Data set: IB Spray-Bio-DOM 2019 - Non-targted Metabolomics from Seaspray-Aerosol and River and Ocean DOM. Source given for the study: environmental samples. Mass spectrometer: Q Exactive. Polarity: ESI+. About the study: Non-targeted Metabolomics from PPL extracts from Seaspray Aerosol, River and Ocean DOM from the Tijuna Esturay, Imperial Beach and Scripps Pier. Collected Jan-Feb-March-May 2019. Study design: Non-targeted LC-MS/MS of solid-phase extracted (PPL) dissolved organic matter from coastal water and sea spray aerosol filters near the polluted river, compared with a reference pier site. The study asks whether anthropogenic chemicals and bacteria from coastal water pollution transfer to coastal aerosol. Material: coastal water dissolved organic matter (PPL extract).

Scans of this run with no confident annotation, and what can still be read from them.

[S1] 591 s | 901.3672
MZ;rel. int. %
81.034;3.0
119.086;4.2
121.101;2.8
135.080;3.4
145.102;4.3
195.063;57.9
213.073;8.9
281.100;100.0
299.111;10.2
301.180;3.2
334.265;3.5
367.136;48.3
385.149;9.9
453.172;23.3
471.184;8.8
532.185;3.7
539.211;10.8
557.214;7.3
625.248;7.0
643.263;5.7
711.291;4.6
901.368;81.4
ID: [M+Na]+ of C40H62O21, probably CC(O)CC(=O)OC(C)CC(=O)OC(C)CC(=O)OC(C)CC(=O)OC(C)CC(=O)OC(C)CC(=O)OC(C)CC(=O)OC(C)CC(=O)OC(C)CC(=O)OC(C)CC(=O)O.
Possible structures for C40H62O21 [M+Na]+ (probability): CC(O)CC(=O)OC(C)CC(=O)OC(C)CC(=O)OC(C)CC(=O)OC(C)CC(=O)OC(C)CC(=O)OC(C)CC(=O)OC(C)CC(=O)OC(C)CC(=O)OC(C)CC(=O)O, p=0.77 | something else, p=0.23
Assigned peaks: 901.368 = C40H62NaO21+ (precursor) | 471.184 = C20H32NaO11+ | 453.172 = C20H30NaO10+ | 385.149 = C18H25O9+ | 367.136 = C16H24NaO8+ | 299.111 = C12H20NaO7+ | 281.100 = C12H18NaO6+ | 213.073 = C8H14NaO5+ | 195.063 = C8H12NaO4+ | 145.102 = C11H13+ | 119.086 = C9H11+

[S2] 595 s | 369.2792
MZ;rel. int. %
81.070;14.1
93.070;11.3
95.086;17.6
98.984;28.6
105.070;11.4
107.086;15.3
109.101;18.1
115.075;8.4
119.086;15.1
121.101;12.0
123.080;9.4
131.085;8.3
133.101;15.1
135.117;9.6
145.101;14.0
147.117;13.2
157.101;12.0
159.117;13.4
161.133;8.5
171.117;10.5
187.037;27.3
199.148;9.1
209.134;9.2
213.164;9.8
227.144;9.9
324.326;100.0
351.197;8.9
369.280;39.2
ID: Ion formula C25H37O2+; adduct and structure open.
Assigned peaks: 369.280 = C25H37O2+ (precursor) | 227.144 = C16H19O+ | 213.164 = C16H21+ | 209.134 = C16H17+ | 199.148 = C15H19+ | 171.117 = C13H15+ | 161.133 = C12H17+ | 159.117 = C12H15+ | 157.101 = C12H13+ | 147.117 = C11H15+ | 145.101 = C11H13+ | 135.117 = C10H15+ | 133.101 = C10H13+ | 131.085 = C10H11+ | 123.080 = C8H11O+ | 121.101 = C9H13+ | 119.086 = C9H11+ | 115.075 = C6H11O2+ | 109.101 = C8H13+ | 107.086 = C8H11+ | 105.070 = C8H9+ | 95.086 = C7H11+ | 93.070 = C7H9+ | 81.070 = C6H9+

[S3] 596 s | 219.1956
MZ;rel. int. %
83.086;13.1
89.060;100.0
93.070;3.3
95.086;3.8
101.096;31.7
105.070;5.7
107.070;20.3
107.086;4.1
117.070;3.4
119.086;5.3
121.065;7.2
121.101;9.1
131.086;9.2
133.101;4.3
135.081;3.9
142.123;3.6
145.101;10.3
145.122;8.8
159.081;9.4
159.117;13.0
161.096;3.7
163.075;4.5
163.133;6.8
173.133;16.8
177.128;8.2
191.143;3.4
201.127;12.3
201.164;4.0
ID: Tentatively 1-[2-(2-butoxyethoxy)ethoxy]butane, CCCCOCCOCCOCCCC or a related isomer (C12H26O3, [M+H]+).
Assigned peaks: 163.133 = C8H19O3+ | 145.122 = C8H17O2+ | 121.101 = C9H13+ | 107.086 = C8H11+ | 107.070 = C4H11O3+ | 101.096 = C6H13O+ | 83.086 = C6H11+

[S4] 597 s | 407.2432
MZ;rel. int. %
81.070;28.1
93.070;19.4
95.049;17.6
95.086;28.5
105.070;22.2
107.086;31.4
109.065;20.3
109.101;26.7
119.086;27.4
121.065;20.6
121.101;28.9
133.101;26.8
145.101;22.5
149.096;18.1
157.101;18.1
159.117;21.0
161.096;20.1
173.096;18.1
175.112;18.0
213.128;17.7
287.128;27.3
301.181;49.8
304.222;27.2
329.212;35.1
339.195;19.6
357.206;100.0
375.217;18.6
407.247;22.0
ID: C23H35O6+; most likely C23H34O6 as [M+H]+. No structure assigned.
Assigned peaks: 407.247 = C23H35O6+ (precursor) | 375.217 = C22H31O5+ | 357.206 = C22H29O4+ | 339.195 = C22H27O3+ | 329.212 = C21H29O3+ | 301.181 = C19H25O3+ | 213.128 = C15H17O+ | 175.112 = C12H15O+ | 173.096 = C12H13O+ | 161.096 = C11H13O+ | 159.117 = C12H15+ | 157.101 = C12H13+ | 149.096 = C10H13O+ | 145.101 = C11H13+ | 133.101 = C10H13+ | 121.101 = C9H13+ | 121.065 = C8H9O+ | 119.086 = C9H11+ | 109.101 = C8H13+ | 109.065 = C7H9O+ | 107.086 = C8H11+ | 105.070 = C8H9+ | 95.086 = C7H11+ | 95.049 = C6H7O+ | 93.070 = C7H9+ | 81.070 = C6H9+

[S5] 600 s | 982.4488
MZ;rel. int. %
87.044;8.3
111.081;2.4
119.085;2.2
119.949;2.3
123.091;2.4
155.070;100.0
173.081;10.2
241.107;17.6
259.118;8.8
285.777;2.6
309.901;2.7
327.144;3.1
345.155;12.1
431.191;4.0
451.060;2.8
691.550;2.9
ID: C44H72NO23+; most likely C44H68O23 as [M+NH4]+. No structure assigned.
Possible structures for C44H68O23 [M+NH4]+ (probability): CC(O)CC(=O)OC(C)CC(=O)OC(C)CC(=O)OC(C)CC(=O)OC(C)CC(=O)OC(C)CC(=O)OC(C)CC(=O)OC(C)CC(=O)OC(C)CC(=O)OC(C)CC(=O)OC(C)CC(=O)O (in silico), p=0.20 | something else, p=0.80
Assigned peaks: 345.155 = C16H25O8+ | 259.118 = C12H19O6+ | 241.107 = C12H17O5+ | 173.081 = C8H13O4+ | 155.070 = C8H11O3+ | 87.044 = C4H7O2+

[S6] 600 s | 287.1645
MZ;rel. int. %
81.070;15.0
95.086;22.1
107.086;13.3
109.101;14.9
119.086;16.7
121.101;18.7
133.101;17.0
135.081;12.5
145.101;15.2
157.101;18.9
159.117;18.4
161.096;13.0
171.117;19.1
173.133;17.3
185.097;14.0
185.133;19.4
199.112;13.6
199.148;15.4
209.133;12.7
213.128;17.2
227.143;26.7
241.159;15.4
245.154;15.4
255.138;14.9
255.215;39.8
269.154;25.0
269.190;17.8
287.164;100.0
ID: Ion formula C18H23O3+; adduct and structure open.
Assigned peaks: 287.164 = C18H23O3+ (precursor) | 269.154 = C18H21O2+ | 255.138 = C17H19O2+ | 245.154 = C16H21O2+ | 241.159 = C17H21O+ | 227.143 = C16H19O+ | 213.128 = C15H17O+ | 209.133 = C16H17+ | 199.148 = C15H19+ | 199.112 = C14H15O+ | 185.133 = C14H17+ | 185.097 = C13H13O+ | 173.133 = C13H17+ | 171.117 = C13H15+ | 161.096 = C11H13O+ | 159.117 = C12H15+ | 157.101 = C12H13+ | 145.101 = C11H13+ | 135.081 = C9H11O+ | 133.101 = C10H13+ | 121.101 = C9H13+ | 119.086 = C9H11+ | 109.101 = C8H13+ | 107.086 = C8H11+ | 95.086 = C7H11+ | 81.070 = C6H9+

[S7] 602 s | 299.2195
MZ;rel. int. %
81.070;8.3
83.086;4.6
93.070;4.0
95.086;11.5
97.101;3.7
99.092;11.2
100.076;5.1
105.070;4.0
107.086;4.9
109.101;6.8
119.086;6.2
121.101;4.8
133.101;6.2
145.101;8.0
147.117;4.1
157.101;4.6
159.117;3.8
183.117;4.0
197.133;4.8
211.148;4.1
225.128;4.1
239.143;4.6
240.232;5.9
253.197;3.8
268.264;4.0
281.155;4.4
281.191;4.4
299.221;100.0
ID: Ion formula C15H32NaO4+; adduct and structure open. Another ion of the same compound would help confirm this.

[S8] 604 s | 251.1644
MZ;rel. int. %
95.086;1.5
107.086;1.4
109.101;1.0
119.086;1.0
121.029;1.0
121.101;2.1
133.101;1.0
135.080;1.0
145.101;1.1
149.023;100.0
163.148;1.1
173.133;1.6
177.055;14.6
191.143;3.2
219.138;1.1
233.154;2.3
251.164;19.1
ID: C15H23O3+; most likely C15H22O3 as [M+H]+. No structure assigned. Some main peaks are unassigned, so the spectrum may be mixed.

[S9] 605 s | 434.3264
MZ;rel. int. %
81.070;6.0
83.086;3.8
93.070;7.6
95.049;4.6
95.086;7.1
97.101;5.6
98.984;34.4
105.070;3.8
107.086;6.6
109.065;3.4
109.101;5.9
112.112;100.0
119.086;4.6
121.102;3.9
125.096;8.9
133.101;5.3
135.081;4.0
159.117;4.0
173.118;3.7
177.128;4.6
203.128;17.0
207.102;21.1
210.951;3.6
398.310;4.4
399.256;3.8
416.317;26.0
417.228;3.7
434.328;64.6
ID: Precursor loses H2O to 416.317. Small ions: 133.101 C10H13+, 125.096 C8H13O+, 112.112 C7H14N+, 109.101 C8H13+, 107.086 C8H11+, 97.101 C7H13+, 95.086 C7H11+, 93.070 C7H9+, 81.070 C6H9+. No formula scored well. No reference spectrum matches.

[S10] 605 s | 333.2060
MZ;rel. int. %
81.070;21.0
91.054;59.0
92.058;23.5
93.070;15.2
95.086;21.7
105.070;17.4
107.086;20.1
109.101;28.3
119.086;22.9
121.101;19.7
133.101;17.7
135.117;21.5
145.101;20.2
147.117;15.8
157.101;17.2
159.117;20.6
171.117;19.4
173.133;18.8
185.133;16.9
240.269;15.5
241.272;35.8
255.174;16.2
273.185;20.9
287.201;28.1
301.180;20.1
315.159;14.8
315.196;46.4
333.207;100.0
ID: C20H29O4+; most likely C20H28O4 as [M+H]+. No structure assigned.
Assigned peaks: 333.207 = C20H29O4+ (precursor) | 315.196 = C20H27O3+ | 301.180 = C19H25O3+ | 287.201 = C19H27O2+ | 273.185 = C18H25O2+ | 255.174 = C18H23O+ | 185.133 = C14H17+ | 173.133 = C13H17+ | 171.117 = C13H15+ | 159.117 = C12H15+ | 157.101 = C12H13+ | 147.117 = C11H15+ | 145.101 = C11H13+ | 135.117 = C10H15+ | 133.101 = C10H13+ | 121.101 = C9H13+ | 119.086 = C9H11+ | 109.101 = C8H13+ | 107.086 = C8H11+ | 105.070 = C8H9+ | 95.086 = C7H11+ | 93.070 = C7H9+ | 91.054 = C7H7+ | 81.070 = C6H9+

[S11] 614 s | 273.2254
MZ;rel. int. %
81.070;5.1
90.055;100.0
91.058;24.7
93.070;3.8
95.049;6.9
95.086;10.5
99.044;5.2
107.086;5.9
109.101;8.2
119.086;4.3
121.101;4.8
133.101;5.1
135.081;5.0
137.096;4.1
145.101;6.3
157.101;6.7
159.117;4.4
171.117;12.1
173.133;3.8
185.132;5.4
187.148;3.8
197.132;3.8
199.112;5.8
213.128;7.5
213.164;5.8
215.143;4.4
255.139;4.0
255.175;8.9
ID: Tentatively 2-(dodecanoylamino)propanoic acid, CCCCCCCCCCCC(=O)NC(C)C(=O)O or a related isomer (C15H29NO3, [M+H]+). What was isolated is the M+1 isotope of that ion.

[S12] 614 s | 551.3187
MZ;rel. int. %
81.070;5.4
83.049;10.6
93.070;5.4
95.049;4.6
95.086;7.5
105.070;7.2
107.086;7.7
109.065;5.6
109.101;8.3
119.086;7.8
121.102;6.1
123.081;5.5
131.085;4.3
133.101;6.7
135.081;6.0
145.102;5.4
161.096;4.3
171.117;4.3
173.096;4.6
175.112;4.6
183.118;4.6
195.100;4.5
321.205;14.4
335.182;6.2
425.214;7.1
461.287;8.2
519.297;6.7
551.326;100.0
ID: Small ions: 171.117 C13H15+, 145.102 C11H13+, 135.081 C9H11O+, 133.101 C10H13+, 131.085 C10H11+, 123.081 C8H11O+, 121.102 C9H13+, 119.086 C9H11+, 109.101 C8H13+, 109.065 C7H9O+, 107.086 C8H11+, 105.070 C8H9+, 95.086 C7H11+, 95.049 C6H7O+, 93.070 C7H9+, 83.049 C5H7O+, 81.070 C6H9+. No formula scored well. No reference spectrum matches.

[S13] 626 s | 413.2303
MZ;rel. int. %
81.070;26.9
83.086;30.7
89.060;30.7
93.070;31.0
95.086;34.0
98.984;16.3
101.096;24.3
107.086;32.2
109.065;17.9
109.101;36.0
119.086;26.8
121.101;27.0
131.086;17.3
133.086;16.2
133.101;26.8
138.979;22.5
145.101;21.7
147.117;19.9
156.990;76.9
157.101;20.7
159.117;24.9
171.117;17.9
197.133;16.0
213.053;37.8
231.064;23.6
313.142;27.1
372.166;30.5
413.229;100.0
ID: Tentative composition C18H38O8P+.
Assigned peaks: 413.229 = C18H38O8P+ (precursor) | 313.142 = C12H26O7P+ | 231.064 = C6H16O7P+ | 213.053 = C6H14O6P+ | 197.133 = C15H17+ | 171.117 = C13H15+ | 159.117 = C12H15+ | 157.101 = C12H13+ | 156.990 = C2H6O6P+ | 147.117 = C11H15+ | 145.101 = C11H13+ | 138.979 = C2H4O5P+ | 133.101 = C10H13+ | 133.086 = C6H13O3+ | 131.086 = C10H11+ | 121.101 = C9H13+ | 119.086 = C9H11+ | 109.101 = C8H13+ | 109.065 = C7H9O+ | 107.086 = C8H11+ | 101.096 = C6H13O+ | 98.984 = H4O4P+ | 95.086 = C7H11+ | 93.070 = C7H9+ | 89.060 = C4H9O2+ | 83.086 = C6H11+ | 81.070 = C6H9+

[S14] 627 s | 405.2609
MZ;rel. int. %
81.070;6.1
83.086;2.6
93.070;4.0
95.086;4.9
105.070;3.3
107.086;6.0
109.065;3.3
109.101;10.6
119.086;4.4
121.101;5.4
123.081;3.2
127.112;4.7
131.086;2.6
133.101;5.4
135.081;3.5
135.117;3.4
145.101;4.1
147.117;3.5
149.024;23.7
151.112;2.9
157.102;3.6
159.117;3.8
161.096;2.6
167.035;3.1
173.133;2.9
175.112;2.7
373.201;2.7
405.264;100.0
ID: Small ions: 173.133 C13H17+, 159.117 C12H15+, 157.102 C12H13+, 151.112 C10H15O+, 147.117 C11H15+, 145.101 C11H13+, 135.117 C10H15+, 135.081 C9H11O+, 133.101 C10H13+, 131.086 C10H11+, 127.112 C8H15O+, 123.081 C8H11O+, 121.101 C9H13+, 119.086 C9H11+, 109.101 C8H13+, 109.065 C7H9O+, 107.086 C8H11+, 105.070 C8H9+, 95.086 C7H11+, 93.070 C7H9+, 83.086 C6H11+, 81.070 C6H9+. Formula candidates: C22H38NaO5+ (score 0.08, explains 100%). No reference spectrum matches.

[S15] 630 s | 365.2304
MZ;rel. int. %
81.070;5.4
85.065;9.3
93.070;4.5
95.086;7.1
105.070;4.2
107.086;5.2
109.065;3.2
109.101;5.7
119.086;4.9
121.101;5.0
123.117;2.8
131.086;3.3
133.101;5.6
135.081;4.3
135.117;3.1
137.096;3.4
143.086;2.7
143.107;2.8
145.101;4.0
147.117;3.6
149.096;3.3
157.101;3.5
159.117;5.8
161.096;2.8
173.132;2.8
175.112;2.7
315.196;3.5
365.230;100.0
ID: C19H34NaO5+; most likely C19H34O5 as [M+Na]+. No structure assigned. Another ion of the same compound would help confirm this.
Assigned peaks: 365.230 = C19H34NaO5+ (precursor) | 175.112 = C12H15O+ | 173.132 = C13H17+ | 161.096 = C11H13O+ | 159.117 = C12H15+ | 157.101 = C12H13+ | 149.096 = C10H13O+ | 147.117 = C11H15+ | 145.101 = C11H13+ | 143.107 = C8H15O2+ | 143.086 = C11H11+ | 137.096 = C9H13O+ | 135.117 = C10H15+ | 135.081 = C9H11O+ | 133.101 = C10H13+ | 131.086 = C10H11+ | 123.117 = C9H15+ | 121.101 = C9H13+ | 119.086 = C9H11+ | 109.101 = C8H13+ | 109.065 = C7H9O+ | 107.086 = C8H11+ | 105.070 = C8H9+ | 95.086 = C7H11+ | 93.070 = C7H9+ | 85.065 = C5H9O+ | 81.070 = C6H9+
